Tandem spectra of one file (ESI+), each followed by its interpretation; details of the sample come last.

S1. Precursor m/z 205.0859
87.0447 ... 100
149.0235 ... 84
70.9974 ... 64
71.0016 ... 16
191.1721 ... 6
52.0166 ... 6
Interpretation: Best ion formula, uncertain: C12H13O3+. This scan alone may not settle the call. Elutes at 1289 s.
Peak formulas, by exact mass: m/z 149.0235 C8H5O3+; m/z 87.0447 C4H7O2+

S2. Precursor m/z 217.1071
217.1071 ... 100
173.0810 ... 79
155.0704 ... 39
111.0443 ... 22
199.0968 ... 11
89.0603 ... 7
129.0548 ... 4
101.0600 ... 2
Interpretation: Best ion formula, uncertain: C10H17O5+. This scan alone may not settle the call. Elutes at 1290 s.
Peak formulas, by exact mass: m/z 217.1071 C10H17O5+ precursor; m/z 199.0968 C10H15O4+; m/z 173.0810 C8H13O4+; m/z 155.0704 C8H11O3+; m/z 129.0548 C6H9O3+; m/z 111.0443 C6H7O2+; m/z 89.0603 C4H9O2+
Structure candidates for C10H16O5 [M+H]+, most likely first: Lactone G (AA-DEG), O=C1CCCCC(=O)OCCOCCO1, p=0.34; not listed, p=0.66

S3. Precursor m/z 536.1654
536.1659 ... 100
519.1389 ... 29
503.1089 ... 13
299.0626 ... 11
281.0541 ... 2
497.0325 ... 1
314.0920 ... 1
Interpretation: Reads as siloxane background ion. This scan alone may not settle the call. Elutes at 1292 s.

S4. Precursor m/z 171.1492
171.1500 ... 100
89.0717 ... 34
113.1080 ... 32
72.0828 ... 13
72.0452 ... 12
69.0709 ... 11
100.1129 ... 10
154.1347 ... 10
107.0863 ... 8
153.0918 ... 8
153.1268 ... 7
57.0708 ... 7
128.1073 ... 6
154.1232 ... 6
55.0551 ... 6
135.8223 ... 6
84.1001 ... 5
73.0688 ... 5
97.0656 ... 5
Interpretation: C9H19N2O+; most likely C9H18N2O as [M+H]+. No structure assigned. Elutes at 1293 s.
Peak formulas, by exact mass: m/z 171.1500 C9H19N2O+ precursor; m/z 154.1232 C9H16NO+; m/z 128.1073 C7H14NO+; m/z 113.1080 C6H13N2+; m/z 107.0863 C8H11+; m/z 100.1129 C6H14N+; m/z 97.0656 C6H9O+; m/z 89.0717 C3H9N2O+; m/z 72.0452 C3H6NO+; m/z 69.0709 C5H9+; m/z 57.0708 C4H9+; m/z 55.0551 C4H7+

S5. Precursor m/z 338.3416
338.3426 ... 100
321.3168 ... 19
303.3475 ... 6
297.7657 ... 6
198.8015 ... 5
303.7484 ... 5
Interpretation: Best ion formula, uncertain: C22H44NO+. This scan alone may not settle the call. Elutes at 1294 s.

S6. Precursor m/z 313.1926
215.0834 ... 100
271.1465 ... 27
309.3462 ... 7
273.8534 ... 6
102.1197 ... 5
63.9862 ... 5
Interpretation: Best ion formula, uncertain: C19H25N2O2+. Elutes at 1297 s.

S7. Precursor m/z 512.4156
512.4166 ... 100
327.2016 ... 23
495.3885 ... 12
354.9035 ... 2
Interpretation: Best ion formula, uncertain: C26H58NO8+. This scan alone may not settle the call. Elutes at 1297 s.
Peak formulas, by exact mass: m/z 512.4166 C26H58NO8+ precursor; m/z 495.3885 C26H55O8+; m/z 327.2016 C14H31O8+
Structure candidates for C26H54O8 [M+NH4]+, most likely first: Dodecylheptaglycol, CCCCCCCCCCCCOCCOCCOCCOCCOCCOCCOCCO, p=0.11; CCCCCCCCCCC(C)OCCOCCOCCOCCOCCOCCOCCO (in silico), p=0.04; CCCCCCCC(CCCC)OCCOCCOCCOCCOCCOCCOCCO, p=0.04; not listed, p=0.81

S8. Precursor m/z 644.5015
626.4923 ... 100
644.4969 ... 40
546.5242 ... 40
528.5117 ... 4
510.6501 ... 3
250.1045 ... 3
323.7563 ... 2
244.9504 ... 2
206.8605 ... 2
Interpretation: A weak lead: CerP 36:2;O2, C36H70NO6P, [M+H]+. This scan alone may not settle the call. Elutes at 1299 s.
Peak formulas, by exact mass: m/z 644.4969 C36H71NO6P+ precursor; m/z 626.4923 C36H69NO5P+; m/z 546.5242 C36H68NO2+

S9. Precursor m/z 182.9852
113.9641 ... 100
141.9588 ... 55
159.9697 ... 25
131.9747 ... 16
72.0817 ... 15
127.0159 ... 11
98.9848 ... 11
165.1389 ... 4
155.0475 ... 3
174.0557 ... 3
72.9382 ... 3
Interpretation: Reads as inorganic or metal-containing ion. Elutes at 1301 s.

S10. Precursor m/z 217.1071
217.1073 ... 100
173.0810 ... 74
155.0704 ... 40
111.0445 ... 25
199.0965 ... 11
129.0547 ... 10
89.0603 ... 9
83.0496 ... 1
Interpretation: [M+H]+ of C10H16O5; best candidate, uncertain: Lactone G (AA-DEG), O=C1CCCCC(=O)OCCOCCO1. This scan alone may not settle the call. Elutes at 1302 s.
Peak formulas, by exact mass: m/z 217.1073 C10H17O5+ precursor; m/z 199.0965 C10H15O4+; m/z 173.0810 C8H13O4+; m/z 155.0704 C8H11O3+; m/z 129.0547 C6H9O3+; m/z 111.0445 C6H7O2+; m/z 89.0603 C4H9O2+
Structure candidates for C10H16O5 [M+H]+, most likely first: Lactone G (AA-DEG), O=C1CCCCC(=O)OCCOCCO1, p=0.54; not listed, p=0.46

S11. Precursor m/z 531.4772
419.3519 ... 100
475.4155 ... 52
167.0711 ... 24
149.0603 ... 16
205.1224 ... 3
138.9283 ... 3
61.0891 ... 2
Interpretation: [M+H]+ of C35H62O3; probably Irganox 1076, CCCCCCCCCCCCCCCCCCOC(=O)CCc1cc(C(C)(C)C)c(O)c(C(C)(C)C)c1 or a near isomer. Class: Fatty Acyls. Elutes at 1302 s.
Peak formulas, by exact mass: m/z 475.4155 C31H55O3+; m/z 419.3519 C27H47O3+; m/z 167.0711 C9H11O3+; m/z 149.0603 C9H9O2+
Structure candidates for C35H62O3 [M+H]+, most likely first: Irganox 1076, CCCCCCCCCCCCCCCCCCOC(=O)CCc1cc(C(C)(C)C)c(O)c(C(C)(C)C)c1, p=0.47; not listed, p=0.53

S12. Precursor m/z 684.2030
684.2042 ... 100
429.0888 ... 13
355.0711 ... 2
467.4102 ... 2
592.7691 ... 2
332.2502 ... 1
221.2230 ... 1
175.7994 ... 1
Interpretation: Reads as siloxane background ion. This scan alone may not settle the call. Elutes at 1303 s.

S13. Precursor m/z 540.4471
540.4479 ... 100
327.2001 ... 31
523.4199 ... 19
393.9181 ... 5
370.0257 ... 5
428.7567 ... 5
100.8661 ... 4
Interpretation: Losses from the precursor: NH3 to 523.4199. Formula candidates: C32H62NO3S+ 0.33. Elutes at 1306 s.

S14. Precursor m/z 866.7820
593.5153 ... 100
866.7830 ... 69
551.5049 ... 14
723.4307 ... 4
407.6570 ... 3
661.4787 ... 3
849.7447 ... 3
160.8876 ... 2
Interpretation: Best ion formula, uncertain: C53H104NO7+. Elutes at 1309 s.
Peak formulas, by exact mass: m/z 866.7830 C53H104NO7+ precursor; m/z 593.5153 C37H69O5+; m/z 551.5049 C35H67O4+

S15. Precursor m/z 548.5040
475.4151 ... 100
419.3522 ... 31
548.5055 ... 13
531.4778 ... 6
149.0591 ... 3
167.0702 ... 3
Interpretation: [M+NH4]+ of C35H62O3; probably Irganox 1076, CCCCCCCCCCCCCCCCCCOC(=O)CCc1cc(C(C)(C)C)c(O)c(C(C)(C)C)c1 or a near isomer. Elutes at 1310 s.
Peak formulas, by exact mass: m/z 548.5055 C35H66NO3+ precursor; m/z 531.4778 C35H63O3+; m/z 475.4151 C31H55O3+; m/z 419.3522 C27H47O3+
Structure candidates for C35H62O3 [M+NH4]+, most likely first: Irganox 1076, CCCCCCCCCCCCCCCCCCOC(=O)CCc1cc(C(C)(C)C)c(O)c(C(C)(C)C)c1, p=0.76; octadecyl 3-(2,3-ditert-butyl-4-hydroxyphenyl)propanoate, CCCCCCCCCCCCCCCCCCOC(=O)CCc1ccc(O)c(C(C)(C)C)c1C(C)(C)C, p=0.03; not listed, p=0.21

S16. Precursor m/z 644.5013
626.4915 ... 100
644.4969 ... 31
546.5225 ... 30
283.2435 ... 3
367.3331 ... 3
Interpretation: A weak lead: CerP 36:2;O2, C36H70NO6P, [M+H]+. This scan alone may not settle the call. Elutes at 1310 s.
Peak formulas, by exact mass: m/z 644.4969 C36H71NO6P+ precursor; m/z 626.4915 C36H69NO5P+

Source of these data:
Mass spectrometer: Q Exactive
Run details: run type: standard; material: lipid standard mix
Title: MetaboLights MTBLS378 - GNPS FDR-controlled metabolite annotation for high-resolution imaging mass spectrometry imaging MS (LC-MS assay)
